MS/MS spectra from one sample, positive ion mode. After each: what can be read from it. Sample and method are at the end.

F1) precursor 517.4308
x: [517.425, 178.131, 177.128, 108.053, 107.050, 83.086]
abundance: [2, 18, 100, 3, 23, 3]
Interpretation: Candidate ion formulas, none certain: C33H57O4+ (score 0.74, explains 70%). If right, neutral C33H56O4, [M+H]+. If C33H57O4+: peaks explained: 177.128 C12H17O+, 107.050 C7H7O+. RT 18.1 min.

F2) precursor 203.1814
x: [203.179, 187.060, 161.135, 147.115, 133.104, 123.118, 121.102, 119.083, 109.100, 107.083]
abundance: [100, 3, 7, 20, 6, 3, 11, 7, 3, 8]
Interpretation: The ion is C15H23+. RT 18.3 min.

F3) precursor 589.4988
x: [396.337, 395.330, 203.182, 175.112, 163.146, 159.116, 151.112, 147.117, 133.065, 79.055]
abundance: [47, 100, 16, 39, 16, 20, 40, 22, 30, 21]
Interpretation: Fragments with one fitting formula: 79.055 C6H7+. Candidate ion formulas, none certain: C39H66NaO2+ (score 0.09, explains 68%). RT 18.5 min.

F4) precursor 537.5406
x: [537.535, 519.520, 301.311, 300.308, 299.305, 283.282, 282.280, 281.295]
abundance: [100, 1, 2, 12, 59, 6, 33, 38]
annotation: ["C34H69N2O2+ (precursor)", null, null, null, "C18H39N2O+", null, "C18H36NO+", "C18H37N2+"]
Interpretation: [M+H]+ of C34H68N2O2; a weak lead is N-[2-(hexadecanoylamino)ethyl]hexadecanamide, CCCCCCCCCCCCCCCC(=O)NCCNC(=O)CCCCCCCCCCCCCCC or something close to it. Class: Fatty Acyls. RT 18.4 min.
Structure candidates for C34H68N2O2 [M+H]+, most likely first: N-[2-(hexadecanoylamino)ethyl]hexadecanamide, CCCCCCCCCCCCCCCC(=O)NCCNC(=O)CCCCCCCCCCCCCCC: 0.66; other: 0.34

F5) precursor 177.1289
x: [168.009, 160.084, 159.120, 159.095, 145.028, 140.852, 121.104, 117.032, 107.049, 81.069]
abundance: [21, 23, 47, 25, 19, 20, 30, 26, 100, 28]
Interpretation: Fragments with one fitting formula: 107.049 C7H7O+. RT 18.3 min.

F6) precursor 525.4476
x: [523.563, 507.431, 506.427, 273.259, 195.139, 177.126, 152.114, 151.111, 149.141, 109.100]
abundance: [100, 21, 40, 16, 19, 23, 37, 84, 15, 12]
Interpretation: Tentative composition C34H57N2O2+. Another ion of the same compound would help confirm this. RT 18.1 min.

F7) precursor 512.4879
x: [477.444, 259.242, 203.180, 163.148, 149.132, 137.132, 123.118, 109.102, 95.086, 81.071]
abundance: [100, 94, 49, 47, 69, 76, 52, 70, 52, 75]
annotation: ["C35H57+", "C19H31+", "C15H23+", "C12H19+", null, "C10H17+", "C9H15+", "C8H13+", "C7H11+", "C6H9+"]
Interpretation: Likely formula C35H58O ([M+NH4]+, ion C35H62NO+). RT 18.0 min.

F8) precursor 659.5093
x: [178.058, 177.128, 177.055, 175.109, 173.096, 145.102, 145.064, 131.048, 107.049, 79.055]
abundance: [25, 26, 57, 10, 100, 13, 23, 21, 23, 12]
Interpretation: Fragments with one fitting formula: 145.102 C11H13+, 107.049 C7H7O+. RT 18.4 min.

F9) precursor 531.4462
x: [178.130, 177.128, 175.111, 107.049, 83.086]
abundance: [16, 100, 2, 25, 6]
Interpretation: Candidate ion formulas, none certain: C34H59O4+ (score 0.84, explains 64%). If right, neutral C34H58O4, [M+H]+. If C34H59O4+: fragments: 177.128 C12H17O+, 107.049 C7H7O+, 83.086 C6H11+. RT 18.5 min.

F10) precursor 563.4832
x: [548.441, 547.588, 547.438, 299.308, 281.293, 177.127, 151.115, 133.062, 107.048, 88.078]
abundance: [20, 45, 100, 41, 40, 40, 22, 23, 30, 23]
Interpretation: Not annotated. RT 18.1 min.

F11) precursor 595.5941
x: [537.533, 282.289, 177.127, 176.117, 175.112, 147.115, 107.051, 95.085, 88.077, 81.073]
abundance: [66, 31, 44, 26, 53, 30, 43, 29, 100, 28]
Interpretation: Fragments with one fitting formula: 95.085 C7H11+, 88.077 C4H10NO+. RT 18.4 min.

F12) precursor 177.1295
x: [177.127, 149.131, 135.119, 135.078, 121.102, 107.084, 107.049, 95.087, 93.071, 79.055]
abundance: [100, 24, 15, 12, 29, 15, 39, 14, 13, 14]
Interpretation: The ion is C12H17O+. RT 18.3 min.

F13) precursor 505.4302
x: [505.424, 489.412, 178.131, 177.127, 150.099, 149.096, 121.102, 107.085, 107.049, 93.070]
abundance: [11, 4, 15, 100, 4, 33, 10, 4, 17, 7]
annotation: ["C32H57O4+ (precursor)", null, null, "C12H17O+", null, "C10H13O+", null, "C8H11+", "C7H7O+", "C7H9+"]
Interpretation: Tentative composition C32H57O4+. This scan alone may not settle the call. RT 18.3 min.

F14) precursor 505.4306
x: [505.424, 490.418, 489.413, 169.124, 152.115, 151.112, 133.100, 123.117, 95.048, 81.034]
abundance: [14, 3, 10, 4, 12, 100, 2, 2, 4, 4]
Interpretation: Candidate ion formulas, none certain: C32H57O4+ (score 0.60, explains 49%). If right, neutral C32H56O4, [M+H]+. If C32H57O4+: fragments: 151.112 C10H15O+, 81.034 C5H5O+. RT 18.0 min.

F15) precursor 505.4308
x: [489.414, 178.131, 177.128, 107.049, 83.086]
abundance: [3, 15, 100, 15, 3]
annotation: [null, null, "C12H17O+", "C7H7O+", null]
Interpretation: Tentative composition C32H57O4+. This scan alone may not settle the call. RT 18.3 min.

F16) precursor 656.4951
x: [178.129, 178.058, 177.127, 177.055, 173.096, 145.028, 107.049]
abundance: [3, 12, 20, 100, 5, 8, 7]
annotation: [null, null, "C12H17O+", "C10H9O3+", "C12H13O+", "C9H5O2+", "C7H7O+"]
Interpretation: Tentative composition C40H66NO6+. RT 18.2 min.

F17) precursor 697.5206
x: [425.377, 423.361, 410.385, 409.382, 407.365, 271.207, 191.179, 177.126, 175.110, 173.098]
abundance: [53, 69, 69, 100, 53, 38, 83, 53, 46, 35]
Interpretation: Unknown. RT 18.2 min.

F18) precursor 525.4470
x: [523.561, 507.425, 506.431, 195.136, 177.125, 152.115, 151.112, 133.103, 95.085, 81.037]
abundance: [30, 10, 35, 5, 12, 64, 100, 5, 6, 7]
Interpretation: Tentative composition C34H57N2O2+. Another ion of the same compound would help confirm this. Some main peaks are unassigned, so the spectrum may be mixed. RT 18.1 min.

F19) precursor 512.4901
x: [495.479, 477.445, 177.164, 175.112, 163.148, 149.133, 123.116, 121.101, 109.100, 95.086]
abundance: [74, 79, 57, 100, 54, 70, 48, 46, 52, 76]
annotation: ["C35H61N+•", "C35H57+", "C13H21+", "C12H15O+", "C12H19+", null, "C9H15+", null, null, "C7H11+"]
Interpretation: Tentative composition C35H62NO+. This scan alone may not settle the call. RT 18.3 min.

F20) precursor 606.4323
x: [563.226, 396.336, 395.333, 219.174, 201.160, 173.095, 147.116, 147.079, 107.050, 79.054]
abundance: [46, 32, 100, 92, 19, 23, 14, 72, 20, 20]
annotation: [null, null, "C28H43O+", "C15H23O+", "C10H21N2O2+", "C10H11N3+•", null, "C8H9N3+•", null, "C6H7+"]
Interpretation: Tentative composition C37H56N3O4+. RT 18.5 min.

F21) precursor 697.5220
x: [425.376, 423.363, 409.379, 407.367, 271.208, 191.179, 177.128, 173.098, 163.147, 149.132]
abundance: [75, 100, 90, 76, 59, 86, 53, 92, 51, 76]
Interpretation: No confident match or formula. RT 18.3 min.

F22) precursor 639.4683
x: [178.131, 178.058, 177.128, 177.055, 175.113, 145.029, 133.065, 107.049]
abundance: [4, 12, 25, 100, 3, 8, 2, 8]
annotation: [null, null, "C12H17O+", "C10H9O3+", null, "C9H5O2+", null, "C7H7O+"]
Interpretation: Tentative composition C40H63O6+. Another ion of the same compound would help confirm this. RT 18.0 min.

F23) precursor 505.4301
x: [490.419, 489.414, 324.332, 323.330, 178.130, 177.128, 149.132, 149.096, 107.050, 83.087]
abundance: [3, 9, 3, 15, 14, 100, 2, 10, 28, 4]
annotation: [null, null, null, "C22H43O+", null, "C12H17O+", null, "C10H13O+", "C7H7O+", "C6H11+"]
Interpretation: Tentative composition C32H57O4+. This scan alone may not settle the call. RT 18.4 min.

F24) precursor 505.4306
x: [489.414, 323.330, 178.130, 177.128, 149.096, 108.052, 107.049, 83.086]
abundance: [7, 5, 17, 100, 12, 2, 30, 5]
annotation: [null, "C22H43O+", null, "C12H17O+", "C10H13O+", null, "C7H7O+", "C6H11+"]
Interpretation: Tentative composition C32H57O4+. This scan alone may not settle the call. RT 18.4 min.

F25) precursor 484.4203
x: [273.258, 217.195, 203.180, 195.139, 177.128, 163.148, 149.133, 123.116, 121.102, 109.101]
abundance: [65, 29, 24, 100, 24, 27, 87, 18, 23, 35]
annotation: ["C20H33+", "C16H25+", "C15H23+", "C12H19O2+", "C12H17O+", "C12H19+", null, "C9H15+", null, "C8H13+"]
Interpretation: Tentative composition C32H54NO2+. RT 18.1 min.

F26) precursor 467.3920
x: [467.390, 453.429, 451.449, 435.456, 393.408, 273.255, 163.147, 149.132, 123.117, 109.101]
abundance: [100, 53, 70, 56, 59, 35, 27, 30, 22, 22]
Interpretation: The ion is C32H51O2+. This scan alone may not settle the call. Some main peaks are unassigned, so the spectrum may be mixed. RT 18.3 min.

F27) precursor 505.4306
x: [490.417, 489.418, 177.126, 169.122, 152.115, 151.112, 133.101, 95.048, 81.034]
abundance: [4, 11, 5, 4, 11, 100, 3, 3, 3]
annotation: [null, null, null, null, null, "C10H15O+", null, null, null]
Interpretation: Tentative composition C32H57O4+. This scan alone may not settle the call. RT 18.1 min.

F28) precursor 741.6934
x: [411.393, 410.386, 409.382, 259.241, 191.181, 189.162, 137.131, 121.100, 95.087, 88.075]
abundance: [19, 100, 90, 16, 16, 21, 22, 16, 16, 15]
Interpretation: Fragments with one fitting formula: 88.075 C4H10NO+. RT 18.3 min.

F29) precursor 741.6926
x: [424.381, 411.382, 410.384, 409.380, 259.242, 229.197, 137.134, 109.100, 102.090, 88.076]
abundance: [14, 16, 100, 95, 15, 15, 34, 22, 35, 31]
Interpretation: Fragments with one fitting formula: 88.076 C4H10NO+. RT 18.3 min.

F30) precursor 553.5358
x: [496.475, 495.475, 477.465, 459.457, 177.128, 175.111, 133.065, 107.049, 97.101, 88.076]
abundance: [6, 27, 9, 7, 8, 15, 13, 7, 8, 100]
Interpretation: Candidate ion formulas, none certain: C34H69N2O3+ (score 0.61, explains 79%). If right, neutral C34H68N2O3, [M+H]+. If C34H69N2O3+: main product ions: 495.475 C32H63O3+, 477.465 C32H61O2+, 459.457 C32H59O+, 177.128 C12H17O+, 175.111 C12H15O+, 133.065 C9H9O+, 107.049 C7H7O+, 97.101 C7H13+, 88.076 C4H10NO+. RT 18.2 min.

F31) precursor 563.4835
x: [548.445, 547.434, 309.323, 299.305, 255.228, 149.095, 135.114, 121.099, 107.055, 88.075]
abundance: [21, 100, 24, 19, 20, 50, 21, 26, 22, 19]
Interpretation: Tentative composition C34H63N2O4+. Another ion of the same compound would help confirm this. Some main peaks are unassigned, so the spectrum may be mixed. RT 18.3 min.

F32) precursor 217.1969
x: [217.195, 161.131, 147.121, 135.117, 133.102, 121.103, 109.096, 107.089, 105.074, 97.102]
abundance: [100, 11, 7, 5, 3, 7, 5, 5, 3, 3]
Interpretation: The ion is C16H25+. RT 18.3 min.

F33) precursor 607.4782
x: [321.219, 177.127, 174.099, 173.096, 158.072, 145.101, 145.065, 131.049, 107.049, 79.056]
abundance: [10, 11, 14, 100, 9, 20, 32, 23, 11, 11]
annotation: [null, "C12H17O+", null, "C12H13O+", null, "C11H13+", "C10H9O+", "C9H7O+", "C7H7O+", null]
Interpretation: Tentative composition C40H63O4+. This scan alone may not settle the call. RT 18.0 min.

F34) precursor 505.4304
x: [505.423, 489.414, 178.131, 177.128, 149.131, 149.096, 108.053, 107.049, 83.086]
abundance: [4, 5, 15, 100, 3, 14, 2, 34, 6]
annotation: ["C32H57O4+ (precursor)", null, null, "C12H17O+", null, "C10H13O+", null, "C7H7O+", "C6H11+"]
Interpretation: Tentative composition C32H57O4+. This scan alone may not settle the call. RT 18.4 min.

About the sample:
Organism or sample type: Euphorbia hyssopifolia
Instrument: Maxis II q-TOF
Preparation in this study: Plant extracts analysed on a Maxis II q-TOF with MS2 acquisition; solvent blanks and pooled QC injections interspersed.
Sample metadata: material: stem
Title: Various plant parts
Tags: Euphorbia, LC-MS
